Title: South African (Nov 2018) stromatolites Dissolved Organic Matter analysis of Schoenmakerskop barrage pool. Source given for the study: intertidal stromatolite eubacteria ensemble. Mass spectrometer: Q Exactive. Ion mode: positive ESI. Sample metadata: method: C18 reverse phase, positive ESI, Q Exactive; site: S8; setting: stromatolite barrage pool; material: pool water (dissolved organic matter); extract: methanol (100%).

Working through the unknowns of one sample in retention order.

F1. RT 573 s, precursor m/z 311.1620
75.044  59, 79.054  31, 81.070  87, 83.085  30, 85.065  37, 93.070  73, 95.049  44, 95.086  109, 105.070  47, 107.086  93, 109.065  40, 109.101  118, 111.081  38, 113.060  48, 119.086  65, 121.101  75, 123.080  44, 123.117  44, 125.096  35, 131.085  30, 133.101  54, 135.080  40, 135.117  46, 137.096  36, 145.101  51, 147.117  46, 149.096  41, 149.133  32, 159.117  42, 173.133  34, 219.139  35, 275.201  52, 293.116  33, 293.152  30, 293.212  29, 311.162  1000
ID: Neutral losses: H2O to 293.152. Candidate ion formulas, none certain: C13H28O6P+ (score 0.76, explains 95%); C18H24NaO3+ (score 0.13, explains 95%). The first would be C13H27O6P as [M+H]+. Under C13H28O6P+: fragment formulas: 293.152 C13H26O5P+, 159.117 C12H15+, 149.133 C11H17+, 149.096 C10H13O+, 147.117 C11H15+, 145.101 C11H13+, 137.096 C9H13O+, 135.117 C10H15+, 131.085 C10H11+, 125.096 C8H13O+, 123.117 C9H15+, 119.086 C9H11+, 113.060 C6H9O2+, 111.081 C7H11O+, 109.101 C8H13+, 109.065 C7H9O+, 107.086 C8H11+, 105.070 C8H9+, 95.086 C7H11+, 95.049 C6H7O+, 93.070 C7H9+, 85.065 C5H9O+, 83.085 C6H11+, 81.070 C6H9+, 79.054 C6H7+, 75.044 C3H7O2+.

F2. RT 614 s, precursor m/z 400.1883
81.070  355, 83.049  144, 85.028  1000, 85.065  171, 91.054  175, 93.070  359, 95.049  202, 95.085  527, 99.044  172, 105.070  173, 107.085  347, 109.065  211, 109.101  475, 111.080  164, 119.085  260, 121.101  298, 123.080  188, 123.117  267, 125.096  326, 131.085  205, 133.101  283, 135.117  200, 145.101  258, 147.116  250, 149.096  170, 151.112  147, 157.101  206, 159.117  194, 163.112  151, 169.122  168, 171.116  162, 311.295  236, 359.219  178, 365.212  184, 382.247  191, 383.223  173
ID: Likely 5-Hydroxy-Octocrylen, CCC(CCC(C)O)COC(=O)C(C#N)=C(c1ccccc1)c1ccccc1 or a close isomer (C24H27NO3, [M+Na]+). This ion alone may not settle the call.
Peaks: 171.116: C13H15+; 169.122: C10H17O2+; 163.112: C11H15O+; 159.117: C12H15+; 157.101: C12H13+; 151.112: C10H15O+; 149.096: C10H13O+; 147.116: C11H15+; 145.101: C11H13+; 135.117: C10H15+; 131.085: C10H11+; 125.096: C8H13O+; 123.117: C9H15+; 119.085: C9H11+; 111.080: C7H11O+; 109.101: C8H13+; 109.065: C7H9O+; 107.085: C8H11+; 105.070: C8H9+; 99.044: C5H7O2+; 95.085: C7H11+; 95.049: C6H7O+; 93.070: C7H9+; 91.054: C7H7+; 85.065: C5H9O+; 85.028: C4H5O2+; 83.049: C5H7O+; 81.070: C6H9+

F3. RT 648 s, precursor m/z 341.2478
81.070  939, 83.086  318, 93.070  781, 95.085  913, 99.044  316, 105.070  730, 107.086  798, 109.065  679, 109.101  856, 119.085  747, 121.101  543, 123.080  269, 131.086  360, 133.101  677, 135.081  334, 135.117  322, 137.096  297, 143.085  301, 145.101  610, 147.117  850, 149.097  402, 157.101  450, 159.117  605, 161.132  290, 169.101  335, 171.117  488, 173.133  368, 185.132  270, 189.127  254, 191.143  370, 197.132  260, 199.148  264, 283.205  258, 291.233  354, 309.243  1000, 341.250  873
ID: Composition C23H33O2+; not identified further.
Peaks: 341.250: C23H33O2+ precursor; 291.233: C19H31O2+ (loss of C4H2); 283.205: C20H27O+ (loss of C3H6O); 199.148: C15H19+; 197.132: C15H17+; 191.143: C13H19O+; 189.127: C13H17O+; 185.132: C14H17+; 173.133: C13H17+; 171.117: C13H15+; 169.101: C13H13+; 161.132: C12H17+; 159.117: C12H15+; 157.101: C12H13+; 149.097: C10H13O+; 147.117: C11H15+; 145.101: C11H13+; 143.085: C11H11+; 137.096: C9H13O+; 135.117: C10H15+; 131.086: C10H11+; 119.085: C9H11+; 109.101: C8H13+; 109.065: C7H9O+; 107.086: C8H11+; 105.070: C8H9+; 99.044: C5H7O2+; 95.085: C7H11+; 93.070: C7H9+; 83.086: C6H11+; 81.070: C6H9+

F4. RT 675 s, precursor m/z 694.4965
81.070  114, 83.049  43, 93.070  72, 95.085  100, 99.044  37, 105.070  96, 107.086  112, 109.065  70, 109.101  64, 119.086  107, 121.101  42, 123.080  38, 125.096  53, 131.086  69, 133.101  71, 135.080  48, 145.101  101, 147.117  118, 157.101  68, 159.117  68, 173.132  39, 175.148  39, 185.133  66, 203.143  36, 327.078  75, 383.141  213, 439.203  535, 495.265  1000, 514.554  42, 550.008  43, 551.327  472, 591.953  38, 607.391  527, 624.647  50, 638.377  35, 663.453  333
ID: Neutral losses: CH5N to 663.453. Fragments with one fitting formula: 159.117 C12H15+, 157.101 C12H13+, 147.117 C11H15+, 145.101 C11H13+, 131.086 C10H11+, 125.096 C8H13O+, 119.086 C9H11+, 109.101 C8H13+, 109.065 C7H9O+, 107.086 C8H11+, 105.070 C8H9+, 95.085 C7H11+, 93.070 C7H9+, 81.070 C6H9+. Candidate ion formulas, none certain: C43H69NO4P+ (score 0.09, explains 100%).
